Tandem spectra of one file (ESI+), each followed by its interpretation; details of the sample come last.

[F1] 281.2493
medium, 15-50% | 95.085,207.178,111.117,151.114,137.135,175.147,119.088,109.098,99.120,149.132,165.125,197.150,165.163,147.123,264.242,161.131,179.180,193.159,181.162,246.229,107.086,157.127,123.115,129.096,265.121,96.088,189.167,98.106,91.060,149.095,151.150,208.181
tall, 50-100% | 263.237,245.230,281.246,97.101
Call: The ion is C18H33O2+. tR 6.1 min.

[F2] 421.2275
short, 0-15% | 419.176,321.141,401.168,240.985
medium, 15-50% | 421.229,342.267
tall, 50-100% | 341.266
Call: Likely 2-[2-(2-dodecoxyethoxy)ethoxy]ethyl hydrogen sulfate, CCCCCCCCCCCCOCCOCCOCCOS(=O)(=O)O or a close isomer (C18H38O7S, [M+Na]+). tR 6.1 min.
Candidates for C18H38O7S [M+Na]+, with the chance of each: 2-[2-(2-dodecoxyethoxy)ethoxy]ethyl hydrogen sulfate, CCCCCCCCCCCCOCCOCCOCCOS(=O)(=O)O: 0.70; something else: 0.30
Peak formulas, by exact mass: m/z 341.266 C18H38NaO4+ (loss of SO3)

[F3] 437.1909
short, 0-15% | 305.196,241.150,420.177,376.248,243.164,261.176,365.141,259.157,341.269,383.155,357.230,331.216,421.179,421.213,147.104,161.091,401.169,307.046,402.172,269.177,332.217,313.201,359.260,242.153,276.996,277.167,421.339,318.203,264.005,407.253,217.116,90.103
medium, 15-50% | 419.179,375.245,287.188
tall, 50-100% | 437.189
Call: Mass differences fit H2O to 419.179. By mass alone: 161.091 C6H13N2O3+, 90.103 C3H12N3+. tR 6.1 min.

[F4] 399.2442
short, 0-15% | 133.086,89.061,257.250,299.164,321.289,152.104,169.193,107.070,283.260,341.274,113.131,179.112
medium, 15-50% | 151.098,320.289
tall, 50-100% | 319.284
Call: [M+H]+ of C18H38O7S; a weak lead is 2-[2-(2-dodecoxyethoxy)ethoxy]ethyl hydrogen sulfate, CCCCCCCCCCCCOCCOCCOCCOS(=O)(=O)O or something close to it. Likely class: Organic sulfuric acids and derivatives. tR 6.1 min.
Candidates for C18H38O7S [M+H]+, with the chance of each: 2-[2-(2-dodecoxyethoxy)ethoxy]ethyl hydrogen sulfate, CCCCCCCCCCCCOCCOCCOCCOS(=O)(=O)O: 0.55; something else: 0.45
Peak formulas, by exact mass: m/z 133.086 C6H13O3+; m/z 151.098 C6H15O4+; m/z 319.284 C18H39O4+ (loss of SO3)

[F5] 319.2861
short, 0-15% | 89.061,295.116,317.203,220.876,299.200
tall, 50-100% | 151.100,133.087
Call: The ion is C18H39O4+. A better scan would help confirm this. tR 6.1 min.

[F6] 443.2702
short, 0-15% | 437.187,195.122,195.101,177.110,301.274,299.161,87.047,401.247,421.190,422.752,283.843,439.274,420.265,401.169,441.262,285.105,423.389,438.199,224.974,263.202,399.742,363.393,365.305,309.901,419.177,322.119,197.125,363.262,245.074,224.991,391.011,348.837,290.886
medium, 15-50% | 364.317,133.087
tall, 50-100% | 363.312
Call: [M+H]+ of C20H42O8S; a weak lead is CCCCCCCCCCCCOCCOCCOCCOCCOS(=O)(=O)O or something close to it. A better scan would help confirm this. tR 6.2 min.
Candidates for C20H42O8S [M+H]+, with the chance of each: CCCCCCCCCCCCOCCOCCOCCOCCOS(=O)(=O)O: 0.52; something else: 0.48
Peak formulas, by exact mass: m/z 133.087 C6H13O3+; m/z 195.101 C11H15O3+; m/z 301.274 C18H37O3+; m/z 363.312 C20H43O5+ (loss of SO3)

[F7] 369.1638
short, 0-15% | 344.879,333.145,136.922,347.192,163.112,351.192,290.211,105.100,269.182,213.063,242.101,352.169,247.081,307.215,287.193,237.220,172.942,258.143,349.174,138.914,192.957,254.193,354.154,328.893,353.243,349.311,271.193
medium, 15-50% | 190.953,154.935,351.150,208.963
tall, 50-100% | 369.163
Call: Mass differences fit H2O to 351.150, 2 H2O to 333.145. tR 6.2 min.

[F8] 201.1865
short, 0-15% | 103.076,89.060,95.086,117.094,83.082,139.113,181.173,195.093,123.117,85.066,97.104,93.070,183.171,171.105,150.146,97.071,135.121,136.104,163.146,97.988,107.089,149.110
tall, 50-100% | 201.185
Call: Best ion formula, uncertain: C12H25O2+. tR 6.3 min.

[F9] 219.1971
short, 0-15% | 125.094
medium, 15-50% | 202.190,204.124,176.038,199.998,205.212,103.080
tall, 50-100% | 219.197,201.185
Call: Best ion formula, uncertain: C12H27O3+. tR 6.3 min.

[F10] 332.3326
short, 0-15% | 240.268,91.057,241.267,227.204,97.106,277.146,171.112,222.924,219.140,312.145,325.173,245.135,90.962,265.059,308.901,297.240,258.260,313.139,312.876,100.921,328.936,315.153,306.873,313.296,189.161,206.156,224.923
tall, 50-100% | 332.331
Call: [M]+ of C23H42N; a weak lead is Benzyl-dimethyl-tetradecylammonium, CCCCCCCCCCCCCC[N+](C)(C)Cc1ccccc1 or something close to it. tR 6.3 min.

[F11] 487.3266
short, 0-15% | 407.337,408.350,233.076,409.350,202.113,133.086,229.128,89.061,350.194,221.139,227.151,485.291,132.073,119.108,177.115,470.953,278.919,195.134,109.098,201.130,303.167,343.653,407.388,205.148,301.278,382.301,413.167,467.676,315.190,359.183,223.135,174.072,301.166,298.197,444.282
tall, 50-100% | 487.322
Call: By mass alone: 119.108 C6H15O2+, 89.061 C4H9O2+. Commonly read as 89.061 (polyethylene glycol unit), though other structures fit. tR 6.4 min.

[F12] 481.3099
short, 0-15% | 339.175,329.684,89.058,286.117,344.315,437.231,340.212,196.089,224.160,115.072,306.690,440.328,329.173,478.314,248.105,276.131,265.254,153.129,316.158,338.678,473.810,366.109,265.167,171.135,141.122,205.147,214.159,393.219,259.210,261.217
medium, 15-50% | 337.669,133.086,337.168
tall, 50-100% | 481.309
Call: By mass alone: 153.129 C10H17O+, 89.058 C4H9O2+. Commonly read as 89.058 (polyethylene glycol unit), though other structures fit. tR 6.4 min.

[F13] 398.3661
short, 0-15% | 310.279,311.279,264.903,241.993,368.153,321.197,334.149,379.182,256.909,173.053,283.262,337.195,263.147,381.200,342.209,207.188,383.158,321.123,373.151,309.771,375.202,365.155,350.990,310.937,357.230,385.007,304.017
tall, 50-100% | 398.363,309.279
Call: Best ion formula, uncertain: C24H48NO3+. A better scan would help confirm this. tR 6.4 min.
Peak formulas, by exact mass: m/z 283.262 C18H35O2+; m/z 309.279 C20H37O2+ (loss of C4H11NO); m/z 398.363 C24H48NO3+ (precursor)

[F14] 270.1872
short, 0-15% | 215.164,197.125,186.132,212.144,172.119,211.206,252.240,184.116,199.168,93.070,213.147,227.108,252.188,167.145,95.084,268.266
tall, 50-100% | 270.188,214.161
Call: Ion C18H24NO+, likely [M+H]+ of C18H23NO; structure open. A better scan would help confirm this. tR 6.4 min.
Peak formulas, by exact mass: m/z 93.070 C7H9+; m/z 95.084 C7H11+; m/z 167.145 C11H19O+; m/z 212.144 C15H18N+ (loss of C3H6O); m/z 214.161 C15H20N+ (loss of C3H4O); m/z 270.188 C18H24NO+ (precursor)

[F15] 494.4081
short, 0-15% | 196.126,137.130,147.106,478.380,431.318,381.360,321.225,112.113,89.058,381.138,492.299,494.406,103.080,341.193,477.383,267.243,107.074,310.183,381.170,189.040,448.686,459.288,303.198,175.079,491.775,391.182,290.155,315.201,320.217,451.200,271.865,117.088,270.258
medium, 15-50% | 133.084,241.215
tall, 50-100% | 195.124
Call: By mass alone: 112.113 C7H14N+, 89.058 C4H9O2+. tR 6.5 min.

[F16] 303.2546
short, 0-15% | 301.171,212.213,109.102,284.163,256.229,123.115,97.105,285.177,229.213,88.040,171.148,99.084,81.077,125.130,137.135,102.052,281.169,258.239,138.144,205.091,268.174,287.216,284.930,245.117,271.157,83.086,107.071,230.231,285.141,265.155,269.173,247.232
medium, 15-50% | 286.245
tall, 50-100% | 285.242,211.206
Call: Probably MG 14:0, C17H34O4, as [M+H]+. A better scan would help confirm this. tR 6.5 min.
Peak formulas, by exact mass: m/z 109.102 C8H13+; m/z 123.115 C9H15+; m/z 211.206 C14H27O+ (loss of C3H8O3); m/z 285.242 C17H33O3+ (loss of H2O)

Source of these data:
Source: Homo sapiens
Mass spectrometer: maXis
Clinical group: healthy
Extract: ethanol-water 1:1
Method: C18 reverse phase, ESI positive, maXis
Material: facial skin swab
Title: Shiseido skin samples
